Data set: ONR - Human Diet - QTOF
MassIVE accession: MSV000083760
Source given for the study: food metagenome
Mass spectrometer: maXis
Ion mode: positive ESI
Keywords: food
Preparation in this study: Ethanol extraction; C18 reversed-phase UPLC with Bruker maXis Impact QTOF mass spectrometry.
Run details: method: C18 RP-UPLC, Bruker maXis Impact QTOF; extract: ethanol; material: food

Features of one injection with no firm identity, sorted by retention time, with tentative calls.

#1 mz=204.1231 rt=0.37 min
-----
- 85.029=1000 <C4H5O2+>
- 102.091=216 <C5H12NO+>
- 84.081=112 <C5H10N+>
- 144.102=110 <C7H14NO2+ (C2H4O2 lost)>
- 202.180=71
- 98.978=58
- 86.032=54
- 129.078=44
- 156.099=37
- 123.071=34
-----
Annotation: Tentatively Acetylcarnitine, CC(=O)OC(CC(=O)O)C[N+](C)(C)C or a related isomer (C9H18NO4, [M]+). Estimated probability 0.64.
Ranked candidates for C9H18NO4 [M+H]+: Acetylcarnitine, CC(=O)OC(CC(=O)O)C[N+](C)(C)C (0.30); something else (0.70)

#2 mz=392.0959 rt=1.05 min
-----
- 230.043=1000 <C10H9NNaO4+>
- 392.094=540 <C16H19NNaO9+ precursor>
- 197.128=182
- 84.045=151 <C4H6NO+>
- 102.057=151
- 203.051=142
- 231.045=113
- 215.140=95
- 216.136=87
- 86.095=82
- 148.057=79
- 129.066=69
- 216.981=65
- 241.083=58 <C13H14NaO3+>
-----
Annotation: Ion C16H19NNaO9+, likely [M+Na]+ of C16H19NO9; structure open. A better scan would help confirm this. Estimated probability 0.91.
Ranked candidates for C16H19NO9 [M+Na]+: O=C(O)CC1(OC2OC(CO)C(O)C(O)C2O)C(=O)Nc2ccccc21 (0.15); something else (0.85)

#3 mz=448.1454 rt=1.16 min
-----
- 286.093=1000
- 124.039=479 <C6H6NO2+>
- 127.038=267 <C6H7O3+>
- 268.082=250 <C12H14NO6+>
- 85.029=150 <C4H5O2+>
- 145.050=136 <C6H9O4+>
- 106.030=135 <C6H4NO+>
- 121.028=93 <C7H5O2+>
- 250.073=85
- 208.058=77
- 287.095=71
- 125.041=68
- 109.029=53 <C6H5O2+>
-----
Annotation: Ion C18H26NO12+, likely [M+H]+ of C18H25NO12; structure open. Estimated probability 0.99.
Ranked candidates for C18H25NO12 [M+H]+: O=C(OCC1OC(OC2(CO)OC(CO)C(O)C2O)C(O)C(O)C1O)c1cccnc1 (in silico) (0.16); O=C(OCC1OC(OC2OC(CO)C(O)C(O)C2O)C(O)C(O)C1O)c1cccnc1 (in silico) (0.05); something else (0.79)

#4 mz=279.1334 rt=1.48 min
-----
- 136.076=1000 <C8H10NO+>
- 116.072=176
- 119.050=122 <C8H7O+>
- 91.056=78
- 137.078=58
- 70.064=43
- 185.009=38
- 149.020=33
- 84.960=29
- 147.047=29
- 110.976=28
- 175.082=27
- 176.987=27
-----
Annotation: [M+H]+ of C14H18N2O4; probably tyrosyl-proline, NC(Cc1ccc(O)cc1)C(=O)N1CCCC1C(=O)O or a near isomer. Likely class: Carboxylic acids and derivatives. A better scan would help confirm this. Estimated probability 0.89.
Ranked candidates for C14H18N2O4 [M+H]+: tyrosyl-proline, NC(Cc1ccc(O)cc1)C(=O)N1CCCC1C(=O)O (0.89); something else (0.11)

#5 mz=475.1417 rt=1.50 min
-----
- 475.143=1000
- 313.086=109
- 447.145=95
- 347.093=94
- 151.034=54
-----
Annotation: Best ion formula, uncertain: C18H28NaO13+. A better scan would help confirm this.

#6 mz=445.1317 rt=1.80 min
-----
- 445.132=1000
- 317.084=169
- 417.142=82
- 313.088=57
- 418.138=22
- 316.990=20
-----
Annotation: The ion is C17H26NaO12+. A better scan would help confirm this.

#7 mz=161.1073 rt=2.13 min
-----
- 144.080=1000 <C10H10N+ (NH3 lost)>
- 143.073=516 <C10H9N+•>
- 117.069=270 <C9H9+ (CH4N2 lost)>
- 115.054=194 <C9H7+ (CH6N2 lost)>
- 155.061=143
- 145.083=97
- 91.054=69 <C7H7+ (C3H6N2 lost)>
- 128.052=58
- 116.060=52
- 127.055=44
- 142.064=31
- 103.055=31
- 118.069=21
- 92.058=20
-----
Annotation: Likely Tryptamine, NCCc1c[nH]c2ccccc12 (C10H12N2, [M+H]+). Likely class: Indoles and derivatives. Estimated probability 0.83.
Ranked candidates for C10H12N2 [M+H]+: Tryptamine, NCCc1c[nH]c2ccccc12 (0.83); something else (0.17)

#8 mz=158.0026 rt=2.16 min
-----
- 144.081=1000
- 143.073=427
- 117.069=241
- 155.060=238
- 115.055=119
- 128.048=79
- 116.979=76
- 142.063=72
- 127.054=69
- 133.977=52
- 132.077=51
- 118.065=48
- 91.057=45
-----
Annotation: Unassigned.

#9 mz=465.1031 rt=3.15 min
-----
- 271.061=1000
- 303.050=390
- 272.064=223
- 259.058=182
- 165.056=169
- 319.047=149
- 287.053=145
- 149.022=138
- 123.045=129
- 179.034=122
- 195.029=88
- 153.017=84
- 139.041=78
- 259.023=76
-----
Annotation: The ion is C21H21O12+. A better scan would help confirm this.

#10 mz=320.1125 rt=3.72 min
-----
- 130.065=1000
- 144.081=548
- 172.076=342 <C11H10NO+>
- 229.133=226
- 131.068=105
- 98.978=58
- 226.121=56
- 188.073=44
- 86.098=43
- 131.002=43
- 136.084=43
- 174.086=43
- 173.078=41
- 301.154=40
-----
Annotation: Best ion formula, uncertain: C16H18NO6+. This spectrum alone may not be enough to confirm it. Estimated probability 0.59.

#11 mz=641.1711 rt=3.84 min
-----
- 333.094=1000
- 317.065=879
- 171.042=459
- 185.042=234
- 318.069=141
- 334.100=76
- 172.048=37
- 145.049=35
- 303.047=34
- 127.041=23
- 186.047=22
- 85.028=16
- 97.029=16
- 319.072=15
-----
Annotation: The ion is C28H33O17+.

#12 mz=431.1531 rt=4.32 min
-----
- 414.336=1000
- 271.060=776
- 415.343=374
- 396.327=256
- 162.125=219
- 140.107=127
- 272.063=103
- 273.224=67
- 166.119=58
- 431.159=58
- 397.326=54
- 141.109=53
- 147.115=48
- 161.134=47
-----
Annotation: The ion is C17H28NaO11+. A better scan would help confirm this. Some main peaks are unassigned, so the spectrum may be mixed.

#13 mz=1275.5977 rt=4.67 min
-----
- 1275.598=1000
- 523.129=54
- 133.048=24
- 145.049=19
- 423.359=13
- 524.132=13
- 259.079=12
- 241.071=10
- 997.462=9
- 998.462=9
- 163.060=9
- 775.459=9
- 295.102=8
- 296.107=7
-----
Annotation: Best ion formula, uncertain: C59H96NaO28+. A better scan would help confirm this.

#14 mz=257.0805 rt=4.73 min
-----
- 153.018=1000 <C7H5O4+>
- 154.022=157
- 131.003=141
- 131.048=129
- 103.054=100 <C8H7+>
- 257.081=99 <C15H13O4+ precursor>
- 149.010=51
-----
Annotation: Tentatively Pinocembrin, O=C1CC(c2ccccc2)Oc2cc(O)cc(O)c21 or a related isomer (C15H12O4, [M+H]+). Estimated probability 0.64.
Ranked candidates for C15H12O4 [M+H]+: Pinocembrin, O=C1CC(c2ccccc2)Oc2cc(O)cc(O)c21 (0.31); Pinocembrin chalcone, O=C(C=Cc1ccccc1)c1c(O)cc(O)cc1O (0.14); something else (0.55)

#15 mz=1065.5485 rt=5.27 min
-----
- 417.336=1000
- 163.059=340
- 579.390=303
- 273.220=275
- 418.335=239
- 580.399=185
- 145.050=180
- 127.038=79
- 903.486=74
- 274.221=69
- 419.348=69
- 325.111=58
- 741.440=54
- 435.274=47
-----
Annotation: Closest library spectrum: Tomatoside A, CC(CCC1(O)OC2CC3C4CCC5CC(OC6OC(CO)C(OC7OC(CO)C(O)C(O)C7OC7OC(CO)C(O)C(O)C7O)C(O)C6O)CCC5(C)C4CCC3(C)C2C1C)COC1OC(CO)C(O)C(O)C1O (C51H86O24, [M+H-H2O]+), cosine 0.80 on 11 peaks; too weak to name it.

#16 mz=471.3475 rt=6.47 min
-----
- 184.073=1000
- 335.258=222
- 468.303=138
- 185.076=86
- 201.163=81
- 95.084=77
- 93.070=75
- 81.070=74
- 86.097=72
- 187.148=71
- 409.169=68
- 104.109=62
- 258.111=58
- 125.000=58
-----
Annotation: Candidate ion formulas, none certain: C30H47O4+, score 0.59. If right, neutral C30H46O4, [M+H]+. If C30H47O4+: peaks explained: 335.258 C21H35O3+, 201.163 C15H21+, 187.148 C14H19+, 93.070 C7H9+, 81.070 C6H9+.

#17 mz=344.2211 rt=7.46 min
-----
- 135.044=1000 <C8H7O2+>
- 344.224=271 <C21H30NO3+ precursor>
- 112.077=136
- 86.098=65
- 136.048=57
- 168.137=53 <C10H18NO+>
- 222.186=50 <C14H24NO+>
- 241.122=33
- 131.056=31
- 95.085=31
- 163.084=29
- 149.059=28
-----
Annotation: Best ion formula, uncertain: C21H30NO3+. A better scan would help confirm this. Estimated probability 0.70.

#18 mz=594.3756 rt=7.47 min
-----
- 184.073=1000 <C5H15NO4P+>
- 185.076=126
- 594.374=120 <C29H57NO9P+ precursor>
- 125.001=46 <C2H6O4P+>
- 104.107=35
- 86.095=23
- 339.290=20
-----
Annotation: Tentatively the lipid PC 21:1;O (C29H56NO9P, [M+H]+). Estimated probability 0.54.

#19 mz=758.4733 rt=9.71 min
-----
- 184.073=1000
- 164.008=145 <C2H8NNaO4P+>
- 617.453=116
- 758.475=96 <C41H70NNaO8P+ precursor>
- 615.499=87 <C39H67O5+>
- 120.965=79
- 595.473=76 <C39H63O4+>
- 618.454=64
- 715.432=62 <C39H65NaO8P+ (C2H5N lost)>
- 185.077=52
- 599.509=48
- 616.504=38
- 596.485=36
- 756.544=32
-----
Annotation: Best ion formula, uncertain: C41H70NNaO8P+. Likely class: Glycerophospholipids. Estimated probability 0.83.

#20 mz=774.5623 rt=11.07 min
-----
- 184.073=1000 <C5H15NO4P+>
- 262.254=138 <C18H32N+>
- 774.569=119
- 185.078=60
- 263.256=28
- 574.559=23
- 772.562=22
- 591.551=21
- 355.068=20
- 573.543=20
- 86.098=18
- 753.607=17
- 758.575=16
- 771.580=16
-----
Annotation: Ion C42H81NO9P+, likely [M+H]+ of C42H80NO9P; structure open. Likely class: Glycerophospholipids. Estimated probability 0.92.

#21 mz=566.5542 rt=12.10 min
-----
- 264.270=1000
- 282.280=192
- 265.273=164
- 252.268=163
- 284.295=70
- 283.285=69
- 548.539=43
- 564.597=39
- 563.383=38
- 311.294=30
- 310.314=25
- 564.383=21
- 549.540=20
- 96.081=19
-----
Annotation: Tentatively the lipid Cer 36:1;O2 (C36H71NO3, [M+H]+).
